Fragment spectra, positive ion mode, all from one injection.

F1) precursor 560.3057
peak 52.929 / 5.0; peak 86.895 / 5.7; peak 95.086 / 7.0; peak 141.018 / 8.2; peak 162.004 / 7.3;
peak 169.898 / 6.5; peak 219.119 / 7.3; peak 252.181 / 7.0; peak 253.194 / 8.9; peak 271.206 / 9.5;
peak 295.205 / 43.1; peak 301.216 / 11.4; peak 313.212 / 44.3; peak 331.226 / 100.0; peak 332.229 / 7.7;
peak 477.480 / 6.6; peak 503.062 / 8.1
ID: Fragment formulas: 331.226 C21H31O3+, 301.216 C20H29O2+, 295.205 C21H27O+, 271.206 C19H27O+, 162.004 C4H4NO6+, 141.018 C6H5O4+. Likely formula C27H42O11 ([M+NH4]+, ion C27H46NO11+). Retention 280 s.

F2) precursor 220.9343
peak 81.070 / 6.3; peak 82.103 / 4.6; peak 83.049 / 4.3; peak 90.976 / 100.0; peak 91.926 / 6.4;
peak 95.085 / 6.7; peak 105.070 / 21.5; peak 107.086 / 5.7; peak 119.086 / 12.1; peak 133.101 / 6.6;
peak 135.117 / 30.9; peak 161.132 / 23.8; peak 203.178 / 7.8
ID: No annotation. Retention 280 s.

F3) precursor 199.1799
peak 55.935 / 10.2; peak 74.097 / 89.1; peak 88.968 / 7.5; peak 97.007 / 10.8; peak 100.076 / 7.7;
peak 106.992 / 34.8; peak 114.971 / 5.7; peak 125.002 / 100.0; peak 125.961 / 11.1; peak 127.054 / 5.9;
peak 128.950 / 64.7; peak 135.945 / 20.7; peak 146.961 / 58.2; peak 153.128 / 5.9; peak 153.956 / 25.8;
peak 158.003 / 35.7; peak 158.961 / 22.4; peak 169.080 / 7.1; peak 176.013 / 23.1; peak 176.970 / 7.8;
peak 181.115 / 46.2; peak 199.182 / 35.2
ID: Best ion formula, uncertain: C11H23N2O+. This spectrum alone may not be enough to confirm it. Some main peaks are unassigned, so the spectrum may be mixed. Retention 282 s.

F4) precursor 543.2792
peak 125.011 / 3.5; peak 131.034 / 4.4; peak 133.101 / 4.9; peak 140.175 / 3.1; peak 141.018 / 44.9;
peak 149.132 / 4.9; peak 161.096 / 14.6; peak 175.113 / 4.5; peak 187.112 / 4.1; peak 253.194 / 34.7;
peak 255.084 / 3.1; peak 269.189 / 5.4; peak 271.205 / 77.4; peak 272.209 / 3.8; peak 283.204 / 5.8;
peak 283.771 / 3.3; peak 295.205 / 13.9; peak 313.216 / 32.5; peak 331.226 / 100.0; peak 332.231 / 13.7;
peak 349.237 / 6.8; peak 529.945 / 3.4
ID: Peaks explained: 331.226 C21H31O3+, 271.205 C19H27O+, 253.194 C19H25+, 141.018 C6H5O4+. Likely formula C27H42O11 ([M+H]+, ion C27H43O11+). Likely class: Steroids and steroid derivatives. Retention 285 s.
Candidates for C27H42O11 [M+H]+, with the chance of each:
0.49 Cortolone-3-glucuronide, CC12CC(OC3OC(C(=O)O)C(O)C(O)C3O)CCC1CCC1C2C(=O)CC2(C)C1CCC2(O)C(O)CO
0.12 CC12CCC(OC3OC(C(=O)O)C(O)C(O)C3O)CC1CCC1C2C(=O)CC2(C)C1CCC2(O)C(O)CO
0.39 other

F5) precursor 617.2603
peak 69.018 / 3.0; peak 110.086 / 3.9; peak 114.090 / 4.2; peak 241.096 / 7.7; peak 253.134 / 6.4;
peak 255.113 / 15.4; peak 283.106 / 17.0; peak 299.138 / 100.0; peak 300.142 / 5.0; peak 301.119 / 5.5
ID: Main product ions: 299.138 C17H19N2O3+, 255.113 C15H15N2O2+. Best ion formula, uncertain: C33H37N4O8+. Retention 296 s.

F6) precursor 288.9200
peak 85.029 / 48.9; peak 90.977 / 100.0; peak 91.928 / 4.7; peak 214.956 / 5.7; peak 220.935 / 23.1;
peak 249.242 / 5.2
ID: Reads as inorganic or metal-containing ion. A better scan would help confirm this. Retention 300 s.

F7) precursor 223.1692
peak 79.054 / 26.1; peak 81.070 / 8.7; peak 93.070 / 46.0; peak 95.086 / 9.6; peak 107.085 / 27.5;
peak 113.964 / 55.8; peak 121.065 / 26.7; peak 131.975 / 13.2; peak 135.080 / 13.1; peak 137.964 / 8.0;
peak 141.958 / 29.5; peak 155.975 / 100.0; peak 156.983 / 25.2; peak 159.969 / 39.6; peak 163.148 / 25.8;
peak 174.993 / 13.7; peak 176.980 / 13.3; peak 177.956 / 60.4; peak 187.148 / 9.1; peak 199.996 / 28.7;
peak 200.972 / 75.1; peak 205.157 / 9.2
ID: The ion is C14H23O2+. A better scan would help confirm this. Some main peaks are unassigned, so the spectrum may be mixed. Retention 301 s.

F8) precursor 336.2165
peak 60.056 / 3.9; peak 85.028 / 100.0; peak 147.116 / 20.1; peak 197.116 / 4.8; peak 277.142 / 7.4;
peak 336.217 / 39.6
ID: Main product ions: 277.142 C16H21O4+, 147.116 C11H15+, 85.028 C4H5O2+. Best ion formula, uncertain: C19H30NO4+. Likely class: Fatty Acyls. Retention 302 s.

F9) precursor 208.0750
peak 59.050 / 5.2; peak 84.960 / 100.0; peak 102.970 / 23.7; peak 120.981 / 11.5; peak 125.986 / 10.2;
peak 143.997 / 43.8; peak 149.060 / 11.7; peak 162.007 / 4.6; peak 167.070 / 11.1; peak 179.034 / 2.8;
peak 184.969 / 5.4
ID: Reads as calcium adduct ion (CaC8H17O2Na+). Retention 304 s.

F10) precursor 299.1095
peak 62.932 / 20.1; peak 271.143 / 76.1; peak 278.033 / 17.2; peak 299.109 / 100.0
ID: The ion is C12H20NaO7+. This ion alone may not settle the call. Retention 304 s.

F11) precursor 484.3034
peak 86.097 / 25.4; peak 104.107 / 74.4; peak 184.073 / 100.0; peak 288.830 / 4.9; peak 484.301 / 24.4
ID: Fragment formulas: 184.073 C5H15NO4P+, 104.107 C5H14NO+, 86.097 C5H12N+. Tentatively the lipid LPC 14:0;O (C22H46NO8P, [M+H]+). Retention 317 s.

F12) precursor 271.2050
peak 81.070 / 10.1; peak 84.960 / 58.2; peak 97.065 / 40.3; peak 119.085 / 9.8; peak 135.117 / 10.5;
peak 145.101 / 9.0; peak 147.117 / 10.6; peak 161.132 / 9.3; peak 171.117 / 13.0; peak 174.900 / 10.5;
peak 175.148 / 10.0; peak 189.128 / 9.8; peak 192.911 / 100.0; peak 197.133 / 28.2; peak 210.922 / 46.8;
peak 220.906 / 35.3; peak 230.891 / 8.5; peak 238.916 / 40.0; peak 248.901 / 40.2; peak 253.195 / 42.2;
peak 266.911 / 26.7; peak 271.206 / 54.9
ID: Assigned ions: 253.195 C19H25+, 197.133 C15H17+, 171.117 C13H15+, 97.065 C6H9O+. Best ion formula, uncertain: C19H27O+. May be an in-source fragment. Some main peaks are unassigned, so the spectrum may be mixed. Retention 320 s.

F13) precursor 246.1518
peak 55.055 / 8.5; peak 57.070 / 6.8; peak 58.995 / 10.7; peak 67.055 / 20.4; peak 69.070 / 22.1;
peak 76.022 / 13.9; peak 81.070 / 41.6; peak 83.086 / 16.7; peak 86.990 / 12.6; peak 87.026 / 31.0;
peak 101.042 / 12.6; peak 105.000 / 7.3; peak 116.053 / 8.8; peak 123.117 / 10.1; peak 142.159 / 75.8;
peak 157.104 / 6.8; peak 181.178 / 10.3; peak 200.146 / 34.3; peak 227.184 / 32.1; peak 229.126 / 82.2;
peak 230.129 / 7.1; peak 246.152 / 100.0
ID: [M+H]+ of C12H23NO2S; best candidate, uncertain: 2-octyl-1,3-thiazolidine-4-carboxylic acid, CCCCCCCCC1NC(C(=O)O)CS1. Likely class: Carboxylic acids and derivatives. Retention 321 s.
Candidates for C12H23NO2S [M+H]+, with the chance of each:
0.70 2-octyl-1,3-thiazolidine-4-carboxylic acid, CCCCCCCCC1NC(C(=O)O)CS1
0.30 other

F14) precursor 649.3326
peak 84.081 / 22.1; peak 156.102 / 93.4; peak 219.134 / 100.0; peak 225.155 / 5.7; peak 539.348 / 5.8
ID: Candidate ion formulas, none certain: C33H49N2O11+ (92% of fragment height). By mass alone: 156.102 C8H14NO2+, 84.081 C5H10N+. Retention 322 s.

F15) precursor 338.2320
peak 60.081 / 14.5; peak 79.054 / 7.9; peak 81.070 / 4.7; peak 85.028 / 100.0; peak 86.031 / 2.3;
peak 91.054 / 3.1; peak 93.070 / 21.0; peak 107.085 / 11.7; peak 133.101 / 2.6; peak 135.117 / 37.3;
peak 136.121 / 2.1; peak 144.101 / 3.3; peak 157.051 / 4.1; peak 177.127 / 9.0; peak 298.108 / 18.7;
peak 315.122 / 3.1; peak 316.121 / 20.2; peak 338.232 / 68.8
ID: Fragment formulas: 135.117 C10H15+, 93.070 C7H9+, 85.028 C4H5O2+, 60.081 C3H10N+. Likely formula C19H31NO4 ([M+H]+, ion C19H32NO4+). Retention 322 s.

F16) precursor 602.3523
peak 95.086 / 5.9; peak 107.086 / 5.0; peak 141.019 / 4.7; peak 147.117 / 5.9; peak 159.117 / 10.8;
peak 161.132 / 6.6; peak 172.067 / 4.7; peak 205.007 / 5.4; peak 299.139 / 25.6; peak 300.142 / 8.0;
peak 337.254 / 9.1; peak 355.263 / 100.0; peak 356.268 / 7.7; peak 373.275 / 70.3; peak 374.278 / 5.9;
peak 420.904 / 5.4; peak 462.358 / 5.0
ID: Assigned ions: 373.275 C24H37O3+, 159.117 C12H15+. Best ion formula, uncertain: C30H52NO11+. Retention 322 s.

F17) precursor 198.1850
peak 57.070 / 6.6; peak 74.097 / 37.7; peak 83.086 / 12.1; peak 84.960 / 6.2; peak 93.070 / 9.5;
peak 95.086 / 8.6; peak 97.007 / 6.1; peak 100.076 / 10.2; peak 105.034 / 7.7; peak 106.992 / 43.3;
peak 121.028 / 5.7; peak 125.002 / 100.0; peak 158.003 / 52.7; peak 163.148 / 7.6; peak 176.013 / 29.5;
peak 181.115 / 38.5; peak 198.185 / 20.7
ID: The ion is C12H24NO+. This ion alone may not settle the call. Some main peaks are unassigned, so the spectrum may be mixed. Retention 324 s.

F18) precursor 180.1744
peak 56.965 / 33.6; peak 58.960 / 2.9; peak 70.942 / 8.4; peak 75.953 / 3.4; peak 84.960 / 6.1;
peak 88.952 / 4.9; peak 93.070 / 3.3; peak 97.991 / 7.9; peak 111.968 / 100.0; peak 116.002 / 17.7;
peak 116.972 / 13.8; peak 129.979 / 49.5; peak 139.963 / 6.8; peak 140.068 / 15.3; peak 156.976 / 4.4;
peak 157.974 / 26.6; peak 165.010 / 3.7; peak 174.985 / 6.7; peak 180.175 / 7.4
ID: The ion is C12H22N+. May be an in-source fragment. Some main peaks are unassigned, so the spectrum may be mixed. Retention 324 s.

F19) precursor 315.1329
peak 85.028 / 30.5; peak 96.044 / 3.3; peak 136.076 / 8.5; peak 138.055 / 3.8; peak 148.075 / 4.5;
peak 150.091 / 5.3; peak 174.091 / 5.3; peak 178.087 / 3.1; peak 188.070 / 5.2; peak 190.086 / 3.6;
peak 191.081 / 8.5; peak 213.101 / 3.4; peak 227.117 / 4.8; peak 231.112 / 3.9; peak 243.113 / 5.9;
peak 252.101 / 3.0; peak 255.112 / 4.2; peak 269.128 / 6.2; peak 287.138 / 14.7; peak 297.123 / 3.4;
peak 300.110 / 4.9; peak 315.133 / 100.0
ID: Best ion formula, uncertain: C17H19N2O4+. A better scan would help confirm this. Retention 324 s.

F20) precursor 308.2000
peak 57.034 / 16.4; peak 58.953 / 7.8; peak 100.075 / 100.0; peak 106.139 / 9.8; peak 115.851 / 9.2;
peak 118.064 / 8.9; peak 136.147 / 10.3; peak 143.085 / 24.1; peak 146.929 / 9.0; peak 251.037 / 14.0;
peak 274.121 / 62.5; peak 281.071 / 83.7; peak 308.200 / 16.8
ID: By mass alone: 143.085 C11H11+, 100.075 C5H10NO+, 57.034 C3H5O+. Retention 324 s.

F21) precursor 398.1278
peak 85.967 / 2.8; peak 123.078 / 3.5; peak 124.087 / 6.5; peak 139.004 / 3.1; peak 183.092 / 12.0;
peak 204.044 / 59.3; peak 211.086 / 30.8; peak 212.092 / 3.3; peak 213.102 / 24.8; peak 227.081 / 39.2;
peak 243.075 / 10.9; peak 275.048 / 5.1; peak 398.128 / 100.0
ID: Fragment formulas: 275.048 C13H11N2O3S+, 227.081 C13H11N2O2+, 124.087 C6H10N3+. Likely formula C19H19N5O3S ([M+H]+, ion C19H20N5O3S+). Likely class: Benzene and substituted derivatives. Retention 326 s.
Candidates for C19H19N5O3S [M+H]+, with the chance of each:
0.49 Cc1cc(C)nc(NS(=O)(=O)c2ccc(NC(=O)Nc3ccccc3)cc2)n1
0.51 other

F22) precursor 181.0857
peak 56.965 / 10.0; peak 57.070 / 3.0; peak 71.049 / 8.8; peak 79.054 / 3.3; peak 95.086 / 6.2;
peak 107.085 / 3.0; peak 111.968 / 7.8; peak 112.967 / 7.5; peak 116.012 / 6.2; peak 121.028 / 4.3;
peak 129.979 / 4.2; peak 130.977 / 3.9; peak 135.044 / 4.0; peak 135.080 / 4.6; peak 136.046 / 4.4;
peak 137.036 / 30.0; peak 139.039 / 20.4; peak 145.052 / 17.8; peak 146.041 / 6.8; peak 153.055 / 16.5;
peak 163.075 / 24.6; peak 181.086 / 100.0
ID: Fragment formulas: 163.075 C10H11O2+, 153.055 C8H9O3+, 139.039 C7H7O3+, 71.049 C4H7O+. The ion is C10H13O3+. Retention 326 s.

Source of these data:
Organism: Homo sapiens
MS platform: Q Exactive
Preparation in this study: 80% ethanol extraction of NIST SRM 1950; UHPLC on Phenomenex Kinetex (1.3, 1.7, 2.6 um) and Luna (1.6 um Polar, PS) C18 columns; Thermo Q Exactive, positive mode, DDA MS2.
Extract: 80% ethanol
Method: Kinetex 2.6 um C18
Dose: dilution factor 1
Material: serum (NIST SRM 1950)
Dataset: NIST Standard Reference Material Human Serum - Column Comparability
Keywords: GNPS, NIST, Serum, Chromatography
